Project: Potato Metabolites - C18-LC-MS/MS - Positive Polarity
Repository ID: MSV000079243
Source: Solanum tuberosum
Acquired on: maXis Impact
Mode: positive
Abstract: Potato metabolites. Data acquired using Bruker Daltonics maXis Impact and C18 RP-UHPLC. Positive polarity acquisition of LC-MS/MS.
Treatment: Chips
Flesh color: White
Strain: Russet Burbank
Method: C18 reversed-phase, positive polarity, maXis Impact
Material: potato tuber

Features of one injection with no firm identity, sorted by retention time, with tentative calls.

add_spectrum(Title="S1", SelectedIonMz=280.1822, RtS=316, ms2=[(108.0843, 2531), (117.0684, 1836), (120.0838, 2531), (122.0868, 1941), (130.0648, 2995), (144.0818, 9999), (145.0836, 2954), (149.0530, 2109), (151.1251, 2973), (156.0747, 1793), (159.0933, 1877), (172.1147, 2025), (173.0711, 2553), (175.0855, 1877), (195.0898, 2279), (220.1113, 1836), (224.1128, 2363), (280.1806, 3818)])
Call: Best ion formula, uncertain: C18H22N3+. This scan alone may not settle the call. Much of the strong signal is not assigned to this ion.

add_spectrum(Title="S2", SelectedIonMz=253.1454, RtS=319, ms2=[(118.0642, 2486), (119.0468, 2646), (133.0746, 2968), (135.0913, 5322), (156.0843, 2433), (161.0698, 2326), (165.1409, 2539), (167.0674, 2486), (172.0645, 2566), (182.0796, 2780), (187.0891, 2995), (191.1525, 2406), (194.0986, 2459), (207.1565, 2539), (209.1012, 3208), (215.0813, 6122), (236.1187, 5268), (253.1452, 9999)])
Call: Best ion formula, uncertain: C14H21O4+. This spectrum alone may not be enough to confirm it. Much of the strong signal is not assigned to this ion.

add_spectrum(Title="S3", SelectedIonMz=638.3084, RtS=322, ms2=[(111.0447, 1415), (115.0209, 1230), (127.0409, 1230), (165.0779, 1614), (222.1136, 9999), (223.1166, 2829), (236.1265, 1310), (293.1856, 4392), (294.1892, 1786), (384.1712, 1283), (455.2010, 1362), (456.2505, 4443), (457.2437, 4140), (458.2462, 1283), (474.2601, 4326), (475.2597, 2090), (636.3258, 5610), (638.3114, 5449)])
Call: Best ion formula, uncertain: C34H44N3O9+. Confidence 0.59.
Ranked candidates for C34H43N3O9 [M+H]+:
  O=C(CCc1ccc(O)c(O)c1)NCCCCN(CCCNC(=O)CCc1ccc(O)c(O)c1)C(=O)CCc1ccc(O)c(O)c1: 37%
  O=C(CCc1ccc(O)c(O)c1)NCCCN(CCCCNC(=O)CCc1cc(O)ccc1O)C(=O)CCc1ccc(O)c(O)c1 (in silico): 3%
  something else: 60%

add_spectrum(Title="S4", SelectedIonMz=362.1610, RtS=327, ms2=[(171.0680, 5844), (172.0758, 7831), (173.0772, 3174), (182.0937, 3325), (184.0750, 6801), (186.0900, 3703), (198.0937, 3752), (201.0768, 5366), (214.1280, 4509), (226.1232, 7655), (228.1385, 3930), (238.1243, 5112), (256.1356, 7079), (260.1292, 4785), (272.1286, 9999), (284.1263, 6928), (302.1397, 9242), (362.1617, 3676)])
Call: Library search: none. Formula: undetermined. Losses from the precursor: C2H4O2 to 302.1397.

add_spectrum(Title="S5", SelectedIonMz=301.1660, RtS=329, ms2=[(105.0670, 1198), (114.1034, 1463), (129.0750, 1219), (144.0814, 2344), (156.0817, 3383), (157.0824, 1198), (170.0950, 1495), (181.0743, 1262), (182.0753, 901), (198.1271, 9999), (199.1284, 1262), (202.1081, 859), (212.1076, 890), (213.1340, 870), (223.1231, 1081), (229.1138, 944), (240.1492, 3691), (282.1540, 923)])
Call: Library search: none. Candidate ion formulas, none certain: C16H21N4O2+ (60% of fragment height). Small ions: 156.0817 C11H10N+, 144.0814 C10H10N+.

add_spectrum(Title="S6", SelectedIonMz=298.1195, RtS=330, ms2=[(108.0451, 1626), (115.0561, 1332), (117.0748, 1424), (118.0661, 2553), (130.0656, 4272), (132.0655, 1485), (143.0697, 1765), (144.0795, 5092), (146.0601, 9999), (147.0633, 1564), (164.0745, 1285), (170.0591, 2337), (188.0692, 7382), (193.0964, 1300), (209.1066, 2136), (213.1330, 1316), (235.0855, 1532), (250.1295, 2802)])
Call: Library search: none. Candidate ion formulas, none certain: C16H16N3O3+ (72% of fragment height). Small ions: 130.0656 C9H8N+, 118.0661 C8H8N+, 108.0451 C6H6NO+. Possible markers: 130.0656 (indole methylene).

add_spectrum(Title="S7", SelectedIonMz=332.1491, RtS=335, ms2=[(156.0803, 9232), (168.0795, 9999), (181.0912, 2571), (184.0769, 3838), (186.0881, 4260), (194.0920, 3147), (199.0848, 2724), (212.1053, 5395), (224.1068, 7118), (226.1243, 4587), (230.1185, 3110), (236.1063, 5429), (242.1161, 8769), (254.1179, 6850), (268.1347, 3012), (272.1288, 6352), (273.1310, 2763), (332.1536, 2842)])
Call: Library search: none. Formula: undetermined. Losses from the precursor: C2H4O2 to 272.1288, CH2O2 + H2O to 268.1347. Small ions: 156.0803 C11H10N+.

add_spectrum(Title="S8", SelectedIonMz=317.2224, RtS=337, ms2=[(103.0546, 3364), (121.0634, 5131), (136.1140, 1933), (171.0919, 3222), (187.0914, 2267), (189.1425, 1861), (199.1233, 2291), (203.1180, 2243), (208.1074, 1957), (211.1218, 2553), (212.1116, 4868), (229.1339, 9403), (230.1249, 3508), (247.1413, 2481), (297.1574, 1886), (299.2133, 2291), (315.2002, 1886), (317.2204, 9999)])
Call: Best ion formula, uncertain: C19H29N2O2+.

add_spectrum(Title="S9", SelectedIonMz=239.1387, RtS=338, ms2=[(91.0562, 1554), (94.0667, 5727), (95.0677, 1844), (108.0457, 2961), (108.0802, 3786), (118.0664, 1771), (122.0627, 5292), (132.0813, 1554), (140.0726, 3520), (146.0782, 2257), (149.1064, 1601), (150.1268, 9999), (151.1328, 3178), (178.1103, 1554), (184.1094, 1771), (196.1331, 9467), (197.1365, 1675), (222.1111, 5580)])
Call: C12H19N2O3+; most likely C12H18N2O3 as [M+H]+. No structure assigned.

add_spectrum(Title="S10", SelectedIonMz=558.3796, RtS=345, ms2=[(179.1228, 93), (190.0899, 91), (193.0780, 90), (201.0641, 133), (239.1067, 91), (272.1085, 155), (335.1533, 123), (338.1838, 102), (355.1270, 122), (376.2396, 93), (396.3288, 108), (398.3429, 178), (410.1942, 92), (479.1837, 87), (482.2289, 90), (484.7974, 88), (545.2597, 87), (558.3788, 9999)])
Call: Best ion formula, uncertain: C33H52NO6+. This scan alone may not settle the call.

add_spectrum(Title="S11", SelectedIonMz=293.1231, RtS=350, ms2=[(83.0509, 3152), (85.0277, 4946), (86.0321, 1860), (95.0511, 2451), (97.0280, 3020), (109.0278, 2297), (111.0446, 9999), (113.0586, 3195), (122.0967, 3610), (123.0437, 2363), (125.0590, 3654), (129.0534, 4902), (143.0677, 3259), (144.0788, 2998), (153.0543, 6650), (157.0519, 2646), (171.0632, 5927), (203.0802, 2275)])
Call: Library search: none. Candidate ion formulas, none certain: C13H17N4O4+ (84% of fragment height). Losses from the precursor: C6H12O6 to 113.0586. Small ions: 122.0967 C8H12N+, 111.0446 C6H7O2+.

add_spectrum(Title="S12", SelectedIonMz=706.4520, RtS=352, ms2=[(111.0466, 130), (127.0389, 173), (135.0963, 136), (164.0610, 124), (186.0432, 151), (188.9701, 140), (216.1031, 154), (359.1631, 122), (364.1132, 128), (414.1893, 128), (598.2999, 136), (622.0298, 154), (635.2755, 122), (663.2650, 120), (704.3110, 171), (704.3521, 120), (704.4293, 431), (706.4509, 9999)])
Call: Best ion formula, uncertain: C39H64NO10+. This scan alone may not settle the call.

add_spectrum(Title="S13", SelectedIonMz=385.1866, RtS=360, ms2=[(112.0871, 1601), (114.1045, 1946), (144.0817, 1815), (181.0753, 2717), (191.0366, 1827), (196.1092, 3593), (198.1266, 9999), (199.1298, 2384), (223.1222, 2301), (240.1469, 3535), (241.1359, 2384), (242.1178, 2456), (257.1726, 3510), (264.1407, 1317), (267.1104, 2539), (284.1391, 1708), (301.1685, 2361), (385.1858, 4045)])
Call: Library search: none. Formula: undetermined. Small ions: 144.0817 C10H10N+.

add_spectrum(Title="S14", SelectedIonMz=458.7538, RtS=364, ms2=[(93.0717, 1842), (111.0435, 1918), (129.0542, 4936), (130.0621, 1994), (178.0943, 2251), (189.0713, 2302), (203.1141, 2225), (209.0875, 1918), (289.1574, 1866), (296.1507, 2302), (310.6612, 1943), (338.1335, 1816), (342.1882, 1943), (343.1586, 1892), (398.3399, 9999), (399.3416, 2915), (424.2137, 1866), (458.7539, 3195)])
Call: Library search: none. Formula: undetermined.

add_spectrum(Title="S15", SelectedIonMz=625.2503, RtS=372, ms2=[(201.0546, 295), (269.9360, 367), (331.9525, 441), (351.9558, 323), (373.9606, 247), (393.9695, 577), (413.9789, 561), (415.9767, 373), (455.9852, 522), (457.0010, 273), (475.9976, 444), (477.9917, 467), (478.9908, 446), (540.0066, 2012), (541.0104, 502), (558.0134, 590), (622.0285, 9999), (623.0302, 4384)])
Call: Best ion formula, uncertain: C36H37N2O8+. Much of the strong signal is not assigned to this ion.

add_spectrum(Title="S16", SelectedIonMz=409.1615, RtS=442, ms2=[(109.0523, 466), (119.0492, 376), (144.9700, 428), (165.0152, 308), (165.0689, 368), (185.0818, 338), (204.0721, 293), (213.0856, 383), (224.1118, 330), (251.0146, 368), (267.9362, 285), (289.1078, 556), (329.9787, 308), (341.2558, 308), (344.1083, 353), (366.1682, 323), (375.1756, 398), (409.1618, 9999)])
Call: Best ion formula, uncertain: C22H26NaO6+. Another ion of the same compound would help confirm this.

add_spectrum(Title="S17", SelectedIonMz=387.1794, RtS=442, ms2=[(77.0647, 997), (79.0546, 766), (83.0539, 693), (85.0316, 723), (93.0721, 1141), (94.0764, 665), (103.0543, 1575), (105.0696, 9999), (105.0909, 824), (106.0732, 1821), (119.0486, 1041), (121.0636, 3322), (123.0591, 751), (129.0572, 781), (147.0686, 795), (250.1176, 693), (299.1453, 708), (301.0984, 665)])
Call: C22H27O6+; most likely C22H26O6 as [M+H]+. No structure assigned. Confidence 0.74.
Ranked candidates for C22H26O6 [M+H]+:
  Cc1ccc(C2OC3COC(c4ccc(C)cc4)OC3C(C(O)CO)O2)cc1: 38%
  Cc1ccc(C2OCC(C(O)C(O)C3COC(c4ccc(C)cc4)O3)O2)cc1: 8%
  Cc1ccc(C2OC3COC(c4ccccc4C)OC3C(C(O)CO)O2)cc1: 6%
  Cc1cccc(C2OC3COC(c4cccc(C)c4)OC3C(C(O)CO)O2)c1: 5%
  something else: 43%

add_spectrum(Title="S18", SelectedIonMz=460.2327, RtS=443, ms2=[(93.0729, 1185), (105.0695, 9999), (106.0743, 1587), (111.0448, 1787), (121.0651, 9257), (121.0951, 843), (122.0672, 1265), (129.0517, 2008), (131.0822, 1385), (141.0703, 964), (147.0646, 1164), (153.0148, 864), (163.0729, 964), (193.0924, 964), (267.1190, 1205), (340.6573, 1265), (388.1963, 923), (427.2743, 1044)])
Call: Best ion formula, uncertain: C25H34NO7+. This scan alone may not settle the call. Confidence 0.78.

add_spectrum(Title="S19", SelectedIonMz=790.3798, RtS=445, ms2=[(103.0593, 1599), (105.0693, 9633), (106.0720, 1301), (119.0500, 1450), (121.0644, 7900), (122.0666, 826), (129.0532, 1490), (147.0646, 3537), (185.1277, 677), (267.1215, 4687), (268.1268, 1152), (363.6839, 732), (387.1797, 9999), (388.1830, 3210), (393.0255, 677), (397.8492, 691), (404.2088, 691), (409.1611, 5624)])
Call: Best ion formula, uncertain: C44H56NO12+. Another ion of the same compound would help confirm this. Confidence 0.57.

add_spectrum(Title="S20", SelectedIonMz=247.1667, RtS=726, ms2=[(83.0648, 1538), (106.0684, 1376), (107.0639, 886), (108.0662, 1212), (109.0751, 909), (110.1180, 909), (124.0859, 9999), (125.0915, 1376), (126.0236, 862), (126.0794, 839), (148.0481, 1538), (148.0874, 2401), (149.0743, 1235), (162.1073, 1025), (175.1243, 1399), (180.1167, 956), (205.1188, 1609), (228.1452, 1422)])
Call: Best ion formula, uncertain: C12H19N6+. Confidence 0.85.

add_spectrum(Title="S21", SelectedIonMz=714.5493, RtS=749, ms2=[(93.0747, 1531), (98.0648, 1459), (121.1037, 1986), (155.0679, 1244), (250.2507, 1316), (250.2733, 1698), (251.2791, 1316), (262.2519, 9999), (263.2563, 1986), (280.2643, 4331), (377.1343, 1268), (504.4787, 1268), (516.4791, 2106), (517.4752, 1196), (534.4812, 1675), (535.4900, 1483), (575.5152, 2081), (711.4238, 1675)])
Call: Likely the lipid HexCer 34:2;O3 (C40H75NO9, [M+H]+). Confidence 0.75.

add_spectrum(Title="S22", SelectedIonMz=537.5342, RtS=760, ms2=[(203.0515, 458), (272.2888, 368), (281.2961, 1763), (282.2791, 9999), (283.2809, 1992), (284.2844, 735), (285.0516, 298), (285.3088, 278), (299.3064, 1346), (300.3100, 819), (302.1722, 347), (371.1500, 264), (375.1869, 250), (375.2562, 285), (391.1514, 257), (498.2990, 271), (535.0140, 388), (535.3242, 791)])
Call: C34H69N2O2+; most likely C34H68N2O2 as [M+H]+. No structure assigned. This scan alone may not settle the call. Confidence 0.86.
Ranked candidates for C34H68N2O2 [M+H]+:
  N-[2-(hexadecanoylamino)ethyl]hexadecanamide, CCCCCCCCCCCCCCCC(=O)NCCNC(=O)CCCCCCCCCCCCCCC: 37%
  2-hexyl-N-[2-(2-hexyldecanoylamino)ethyl]decanamide, CCCCCCCCC(CCCCCC)C(=O)NCCNC(=O)C(CCCCCC)CCCCCCCC: 5%
  something else: 58%
